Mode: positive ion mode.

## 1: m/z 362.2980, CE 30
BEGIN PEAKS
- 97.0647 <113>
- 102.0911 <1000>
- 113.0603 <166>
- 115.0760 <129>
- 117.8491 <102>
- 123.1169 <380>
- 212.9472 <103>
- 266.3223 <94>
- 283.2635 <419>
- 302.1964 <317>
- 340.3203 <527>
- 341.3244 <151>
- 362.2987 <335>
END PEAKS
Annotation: Fragments with one fitting formula: 123.1169 C9H15+, 102.0911 C5H12NO+, 97.0647 C6H9O+. The spectrum may be mixed. Eluted at 8.5 min.

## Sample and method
Species: Caenorhabditis elegans
Mass spectrometer: Thermo Orbitrap ID-X Tribrid
Material: whole worms (day 1 adults)
Method: positive mode lipidomics, C18
Medium: NGM plates with OP50, 51 mM NaCl
Time: day 1 adult
Genotype: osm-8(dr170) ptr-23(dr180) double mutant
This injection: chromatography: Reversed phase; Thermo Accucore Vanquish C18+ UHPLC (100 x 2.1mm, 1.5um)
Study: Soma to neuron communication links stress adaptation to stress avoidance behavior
